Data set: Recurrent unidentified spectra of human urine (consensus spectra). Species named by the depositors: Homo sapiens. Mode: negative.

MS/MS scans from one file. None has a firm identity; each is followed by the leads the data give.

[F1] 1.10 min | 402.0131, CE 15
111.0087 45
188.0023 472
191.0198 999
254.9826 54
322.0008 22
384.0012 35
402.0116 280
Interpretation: Ranked ion formulas (unconfirmed): C9H14N3O11P2- 0.30.

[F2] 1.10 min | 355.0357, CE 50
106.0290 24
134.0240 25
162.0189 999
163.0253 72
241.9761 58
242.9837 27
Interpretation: Ranked ion formulas (unconfirmed): C12H11N4O7S- 0.40.

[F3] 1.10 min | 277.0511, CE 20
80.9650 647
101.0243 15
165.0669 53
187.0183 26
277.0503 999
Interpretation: Ranked ion formulas (unconfirmed): C9H13N2O6S- 0.62. The first would be C9H14N2O6S as [M-H]-. Under C9H13N2O6S-: assigned ions: 165.0669 C8H9N2O2-, 80.9650 HO3S-.

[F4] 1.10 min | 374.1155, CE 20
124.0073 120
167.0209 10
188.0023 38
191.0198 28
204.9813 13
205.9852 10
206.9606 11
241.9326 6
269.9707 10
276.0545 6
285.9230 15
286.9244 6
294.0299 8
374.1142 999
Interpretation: [M-H]- of C13H21N5O6S; best candidate, uncertain: NC(=O)c1ncn(C2OC(CSCCC(N)C(=O)O)C(O)C2O)c1N. A better scan would help confirm this.
Possible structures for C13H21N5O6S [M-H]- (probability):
- NC(=O)c1ncn(C2OC(CSCCC(N)C(=O)O)C(O)C2O)c1N 0.52
- something else 0.48
Peak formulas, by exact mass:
- 124.0073 = C2H6NO3S-
- 167.0209 = C5H3N4O3-
- 204.9813 = C6H5O6S-
- 294.0299 = C10H8N5O4S- loss of C3H12O2
- 374.1142 = C13H20N5O6S- (precursor)

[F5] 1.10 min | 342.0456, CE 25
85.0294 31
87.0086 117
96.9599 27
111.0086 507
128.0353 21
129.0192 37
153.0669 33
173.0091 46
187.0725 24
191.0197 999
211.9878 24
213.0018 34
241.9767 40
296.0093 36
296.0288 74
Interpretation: By mass alone: 111.0086 C5H3O3-, 87.0086 C3H3O3-. Ranked ion formulas (unconfirmed): C9H16N3O7S2- 0.08.

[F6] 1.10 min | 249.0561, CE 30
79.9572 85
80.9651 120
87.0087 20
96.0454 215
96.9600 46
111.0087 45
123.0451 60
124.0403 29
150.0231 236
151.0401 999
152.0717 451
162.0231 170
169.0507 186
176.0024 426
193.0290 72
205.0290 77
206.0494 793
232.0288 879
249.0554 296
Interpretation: Best ion formula, uncertain: C8H13N2O5S-. The call may need more than this one scan.
Possible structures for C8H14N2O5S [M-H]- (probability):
- CC(O)C(=O)NC(CS)C(=O)NCC(=O)O (in silico) 0.10
- something else 0.90
Peak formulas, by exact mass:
- 80.9651 = HO3S-
- 96.0454 = C5H6NO-
- 96.9600 = HO4S-
- 111.0087 = C5H3O3-
- 123.0451 = C7H7O2-
- 150.0231 = C4H8NO3S- loss of C4H5NO2
- 151.0401 = C8H7O3- loss of H6N2O2S
- 152.0717 = C8H10NO2- loss of H3NO3S
- 162.0231 = C5H8NO3S- loss of C3H5NO2
- 169.0507 = C8H9O4- loss of H4N2OS
- 176.0024 = C5H6NO4S- loss of C3H7NO
- 193.0290 = C5H9N2O4S- loss of C3H4O
- 205.0290 = C6H9N2O4S- loss of C2H4O
- 206.0494 = C7H12NO4S- loss of HNCO
- 232.0288 = C8H10NO5S- loss of NH3
- 249.0554 = C8H13N2O5S- (precursor)

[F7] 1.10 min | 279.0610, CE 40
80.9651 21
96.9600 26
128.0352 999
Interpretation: By mass alone: 128.0352 C5H6NO3-. Ranked ion formulas (unconfirmed): C10H13F2N2O3S- 0.08.

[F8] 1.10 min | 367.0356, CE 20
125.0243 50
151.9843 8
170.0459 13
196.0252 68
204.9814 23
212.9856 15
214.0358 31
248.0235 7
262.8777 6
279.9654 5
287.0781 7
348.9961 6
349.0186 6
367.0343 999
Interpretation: C12H15O11S-; most likely C12H16O11S as [M-H]-. No structure assigned.
